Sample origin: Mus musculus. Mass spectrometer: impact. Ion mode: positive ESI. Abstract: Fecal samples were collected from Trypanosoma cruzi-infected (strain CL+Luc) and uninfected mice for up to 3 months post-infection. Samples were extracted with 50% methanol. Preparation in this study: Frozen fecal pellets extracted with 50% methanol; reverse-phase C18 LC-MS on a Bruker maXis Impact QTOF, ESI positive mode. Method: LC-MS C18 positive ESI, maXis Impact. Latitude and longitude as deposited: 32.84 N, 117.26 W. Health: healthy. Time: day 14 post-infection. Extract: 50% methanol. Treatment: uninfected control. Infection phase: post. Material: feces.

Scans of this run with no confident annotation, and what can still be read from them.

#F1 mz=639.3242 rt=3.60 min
116.075=27
263.142=100
265.157=30 [C14H21N2O3+]
279.137=29
293.153=32
295.168=53
313.179=50
323.163=46
331.189=39 [C15H27N2O6+]
341.174=30
Call: Tentative composition C30H47N4O11+. Estimated probability 0.64.
Candidates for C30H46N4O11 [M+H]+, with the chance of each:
CC(C)CC(NC(=O)C(NCC(=O)C(O)C(O)C(O)CO)C(C)O)C(=O)NC(Cc1ccccc1)C(=O)N1CCCC1C(=O)O (in silico) (14%)
not listed (86%)

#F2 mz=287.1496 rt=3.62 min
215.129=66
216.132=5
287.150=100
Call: Likely formula C12H24O6 ([M+Na]+, ion C12H24NaO6+). Likely class: Carboxylic acids and derivatives. A better scan would help confirm this. Estimated probability 0.84.
Candidates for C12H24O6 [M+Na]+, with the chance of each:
3-[2-[2-(2-propoxyethoxy)ethoxy]ethoxy]propanoic acid, CCCOCCOCCOCCOCCC(=O)O (39%)
not listed (61%)

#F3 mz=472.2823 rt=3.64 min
86.101=34
177.059=54
197.132=28
206.121=100 [C12H16NO2+]
214.159=27 [C15H20N+]
215.142=26 [C10H19N2O3+]
229.158=30
236.131=65 [C13H18NO3+]
455.257=33 [C26H35N2O5+ loss of NH3]
472.282=55 [precursor]
Call: Likely formula C26H37N3O5 ([M+H]+, ion C26H38N3O5+). Likely class: Phenols. A better scan would help confirm this. Estimated probability 0.86.
Candidates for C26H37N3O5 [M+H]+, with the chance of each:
COc1cc(CCC(=O)NCCCN(CCCCN)C(=O)CCc2ccc(O)cc2)ccc1O (in silico) (10%)
COc1cc(CCC(=O)N(CCCCN)CCCNC(=O)CCc2ccc(O)cc2)ccc1O (in silico) (4%)
not listed (86%)

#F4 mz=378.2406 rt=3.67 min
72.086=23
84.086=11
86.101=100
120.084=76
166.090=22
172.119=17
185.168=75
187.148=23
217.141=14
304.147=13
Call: Tentative composition C20H32N3O4+. Much of the strong signal is not assigned to this ion.

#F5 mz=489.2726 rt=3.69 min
86.101=18
98.101=17
116.075=29
120.085=38
145.065=34
171.153=24
199.148=100 [C15H19+]
200.150=12
227.143=31
263.142=26 [C14H19N2O3+]
Call: Tentative composition C25H37N4O6+. Estimated probability 0.64.

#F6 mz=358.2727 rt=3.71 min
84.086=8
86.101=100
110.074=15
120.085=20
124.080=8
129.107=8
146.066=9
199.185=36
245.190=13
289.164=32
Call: Composition C18H36N3O4+; not identified further. A better scan would help confirm this. Much of the strong signal is not assigned to this ion.

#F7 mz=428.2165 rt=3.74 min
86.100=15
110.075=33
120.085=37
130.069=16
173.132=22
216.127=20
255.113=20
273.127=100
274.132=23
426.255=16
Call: Unknown.

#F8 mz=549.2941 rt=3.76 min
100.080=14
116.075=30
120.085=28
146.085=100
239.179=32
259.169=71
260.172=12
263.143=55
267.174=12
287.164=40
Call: Tentative composition C27H41N4O8+. Estimated probability 0.63.

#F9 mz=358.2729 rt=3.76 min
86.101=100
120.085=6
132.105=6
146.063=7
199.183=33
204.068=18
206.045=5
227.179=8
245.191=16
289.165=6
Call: Tentative composition C18H36N3O4+. Much of the strong signal is not assigned to this ion.

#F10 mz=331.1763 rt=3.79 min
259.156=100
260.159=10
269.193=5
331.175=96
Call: Formula candidates: C20H27O2S+ (76% of fragment height).

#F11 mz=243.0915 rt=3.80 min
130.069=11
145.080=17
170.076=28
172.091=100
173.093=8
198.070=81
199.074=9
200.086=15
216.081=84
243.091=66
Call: Composition C12H11N4O2+; not identified further. A better scan would help confirm this. Much of the strong signal is not assigned to this ion.

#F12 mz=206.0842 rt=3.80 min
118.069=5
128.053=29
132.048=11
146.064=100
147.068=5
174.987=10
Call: Tentative composition C11H12NO3+. Much of the strong signal is not assigned to this ion.

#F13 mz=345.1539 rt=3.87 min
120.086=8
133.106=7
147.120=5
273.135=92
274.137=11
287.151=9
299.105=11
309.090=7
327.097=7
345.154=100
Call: Tentative composition C14H26NaO8+. The call may need more than this one scan. Estimated probability 0.68.

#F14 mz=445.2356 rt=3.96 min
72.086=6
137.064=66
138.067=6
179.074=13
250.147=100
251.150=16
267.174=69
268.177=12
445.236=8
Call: Tentatively JBIR-94, COc1cc(CCC(=O)NCCCCNC(=O)CCc2ccc(O)c(OC)c2)ccc1O (C24H32N2O6, [M+H]+). Likely class: Phenols. Estimated probability 0.69.
Candidates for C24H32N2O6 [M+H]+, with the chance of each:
JBIR-94, COc1cc(CCC(=O)NCCCCNC(=O)CCc2ccc(O)c(OC)c2)ccc1O (69%)
not listed (31%)

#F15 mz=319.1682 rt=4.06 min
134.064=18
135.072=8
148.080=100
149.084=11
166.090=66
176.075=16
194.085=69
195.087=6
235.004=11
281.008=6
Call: Tentative composition C17H23N2O4+. A better scan would help confirm this. Much of the strong signal is not assigned to this ion.
